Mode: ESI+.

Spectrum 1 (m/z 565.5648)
133.0870 5
281.2925 24
282.2780 100 [C18H36NO+]
283.2798 20
284.2833 5
299.3028 80
300.3085 11
309.3266 21 [C20H41N2+]
310.3098 91 [C20H40NO+]
311.3119 20
327.3348 46 [C20H43N2O+]
328.3408 9
548.5502 6
565.5698 96 [C36H73N2O2+ precursor]
Best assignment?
[M+H]+ of C36H72N2O2; probably N-[2-(hexadecanoylamino)ethyl]octadecanamide, CCCCCCCCCCCCCCCCCC(=O)NCCNC(=O)CCCCCCCCCCCCCCC or a near isomer. Class: Fatty Acyls. A better scan would help confirm this. RT = 475 s.
Structure candidates for C36H72N2O2 [M+H]+, most likely first: N-[2-(hexadecanoylamino)ethyl]octadecanamide, CCCCCCCCCCCCCCCCCC(=O)NCCNC(=O)CCCCCCCCCCCCCCC 0.73 | none of these 0.27

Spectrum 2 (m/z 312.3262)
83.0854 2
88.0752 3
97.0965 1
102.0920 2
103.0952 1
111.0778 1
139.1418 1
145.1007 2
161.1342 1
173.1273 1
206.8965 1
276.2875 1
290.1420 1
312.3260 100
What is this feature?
C20H42NO+; most likely C20H41NO as [M+H]+. No structure assigned. RT = 444 s

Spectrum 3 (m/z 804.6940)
199.1716 2
283.2635 100 [C18H35O2+]
284.2694 12
285.2693 3
309.2835 3
311.2952 78 [C20H39O2+]
312.2962 19
325.2721 7 [C20H37O3+]
801.5925 4
804.6945 33 [C46H94NO9+ precursor]
Best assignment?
[M+NH4]+ of C46H90O9; probably CCCCCCCCCCCCCCCCCC(=O)OCCOCCOCCOCCOCCOCCOC(=O)CCCCCCCCCCCCCCC or a near isomer. RT = 509 s.
Structure candidates for C46H90O9 [M+NH4]+, most likely first: CCCCCCCCCCCCCCCCCC(=O)OCCOCCOCCOCCOCCOCCOC(=O)CCCCCCCCCCCCCCC 0.73 | none of these 0.27

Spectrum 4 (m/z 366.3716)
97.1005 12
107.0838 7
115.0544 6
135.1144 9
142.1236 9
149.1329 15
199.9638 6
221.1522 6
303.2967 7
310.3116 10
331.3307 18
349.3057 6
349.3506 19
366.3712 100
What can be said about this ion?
The ion is C24H48NO+. A better scan would help confirm this. RT = 484 s

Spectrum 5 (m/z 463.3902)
77.0055 3
86.1050 3
98.9837 100 [H4O4P+]
116.9942 14
121.0997 3
135.1141 3
136.1212 3
165.0889 4
168.0957 3
201.1634 5 [C15H21+]
211.1072 3
282.2232 4
461.3777 18
463.3835 6
Which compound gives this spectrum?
Ion formula probably C26H56O4P+. A better scan would help confirm this. RT = 511 s

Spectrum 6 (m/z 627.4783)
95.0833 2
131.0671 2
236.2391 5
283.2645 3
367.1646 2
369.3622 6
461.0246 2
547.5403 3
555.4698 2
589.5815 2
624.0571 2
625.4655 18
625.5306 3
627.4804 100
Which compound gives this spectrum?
Ion formula probably C34H68NaO8+. This ion alone may not settle the call. RT = 474 s

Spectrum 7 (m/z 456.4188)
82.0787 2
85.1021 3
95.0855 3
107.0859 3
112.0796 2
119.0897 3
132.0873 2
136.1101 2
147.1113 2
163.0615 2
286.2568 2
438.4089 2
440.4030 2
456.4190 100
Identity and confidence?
Ion formula probably C31H54NO+. A better scan would help confirm this. RT = 484 s

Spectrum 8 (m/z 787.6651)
283.2633 96 [C18H35O2+]
284.2681 13
311.2948 100 [C20H39O2+]
312.2977 18
Best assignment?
Tentatively CCCCCCCCCCCCCCCCCC(=O)OCCOCCOCCOCCOCCOCCOC(=O)CCCCCCCCCCCCCCC or a related isomer (C46H90O9, [M+H]+). RT = 502 s.
Structure candidates for C46H90O9 [M+H]+, most likely first: CCCCCCCCCCCCCCCCCC(=O)OCCOCCOCCOCCOCCOCCOC(=O)CCCCCCCCCCCCCCC 0.65 | none of these 0.35

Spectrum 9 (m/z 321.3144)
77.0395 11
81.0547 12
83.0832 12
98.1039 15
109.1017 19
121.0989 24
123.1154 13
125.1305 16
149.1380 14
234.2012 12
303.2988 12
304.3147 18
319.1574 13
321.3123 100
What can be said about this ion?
Ion formula probably C22H41O+. RT = 445 s

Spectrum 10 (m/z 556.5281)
83.0848 11 [C6H11+]
121.0994 9
123.1159 8 [C9H15+]
124.0869 8
254.2461 8 [C16H32NO+]
266.2882 12
268.2607 8
270.2762 7
271.2877 7
284.2934 18 [C18H38NO+]
520.5098 21 [C34H66NO2+ loss of 2 H2O]
538.5217 100 [C34H68NO3+ loss of H2O]
539.5186 20
556.5309 51 [C34H70NO4+ precursor]
Best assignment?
C34H70NO4+; most likely C34H69NO4 as [M+H]+. No structure assigned. Class: Sphingolipids. RT = 494 s

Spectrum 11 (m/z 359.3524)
83.0848 7 [C6H11+]
85.1026 10
89.0599 45
99.1163 25 [C7H15+]
107.0697 100 [C4H11O3+]
111.1168 6 [C8H15+]
133.1044 8
135.1134 8
171.1142 6
174.1030 7
177.1663 11
217.1527 7
235.1713 7
357.3175 50
Identity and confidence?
Ion formula probably C22H47O3+. A better scan would help confirm this. RT = 451 s.
Structure candidates for C22H46O3 [M+H]+, most likely first: 2-(2-octadecoxyethoxy)ethanol, CCCCCCCCCCCCCCCCCCOCCOCCO 0.11 | 2-methoxy-3-octadecoxypropan-1-ol, CCCCCCCCCCCCCCCCCCOCC(CO)OC 0.10 | 2-[2-(16-methylheptadecoxy)ethoxy]ethanol, CC(C)CCCCCCCCCCCCCCCOCCOCCO 0.06 | 1-methoxy-3-octadecoxypropan-2-ol, CCCCCCCCCCCCCCCCCCOCC(O)COC 0.06 | none of these 0.67

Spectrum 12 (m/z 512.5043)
81.0679 6
95.0851 10 [C7H11+]
158.9538 7
176.9632 7
242.2455 16
252.2662 9
253.2789 6
266.2831 4 [C18H36N+]
270.2784 49 [C17H36NO+]
288.2854 12
289.2923 6
494.4931 100 [C32H64NO2+ loss of H2O]
495.4965 20
512.5009 28 [C32H66NO3+ precursor]
Which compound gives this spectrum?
C32H66NO3+; most likely C32H65NO3 as [M+H]+. No structure assigned. A better scan would help confirm this. RT = 497 s

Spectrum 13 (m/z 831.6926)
283.2622 96 [C18H35O2+]
284.2658 18
311.2935 100 [C20H39O2+]
312.2962 17
What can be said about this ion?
Ion formula probably C48H95O10+. This ion alone may not settle the call. RT = 482 s

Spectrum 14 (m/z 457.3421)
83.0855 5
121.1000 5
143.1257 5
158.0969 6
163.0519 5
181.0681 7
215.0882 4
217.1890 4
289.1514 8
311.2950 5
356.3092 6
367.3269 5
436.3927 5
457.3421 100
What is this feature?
Ion formula probably C24H51NaO4P+. This ion alone may not settle the call. RT = 464 s

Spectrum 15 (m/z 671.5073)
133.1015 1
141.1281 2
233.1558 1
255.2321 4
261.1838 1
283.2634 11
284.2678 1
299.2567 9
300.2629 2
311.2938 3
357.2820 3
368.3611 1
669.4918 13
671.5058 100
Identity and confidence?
Low-mass fragments fit 141.1281 C9H17O+, 133.1015 C10H13+. No formula scored well. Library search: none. RT = 468 s

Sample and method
Species: Homo sapiens
Acquired on: maXis
Study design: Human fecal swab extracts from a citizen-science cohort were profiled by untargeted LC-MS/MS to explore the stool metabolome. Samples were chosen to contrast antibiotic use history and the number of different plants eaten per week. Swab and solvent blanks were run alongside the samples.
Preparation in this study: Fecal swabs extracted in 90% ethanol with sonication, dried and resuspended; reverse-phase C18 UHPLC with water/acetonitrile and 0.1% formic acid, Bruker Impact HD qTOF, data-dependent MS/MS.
Sample: extract: 90% ethanol; material: feces (swab extract)
Title: AMG 500 09202016
Tags: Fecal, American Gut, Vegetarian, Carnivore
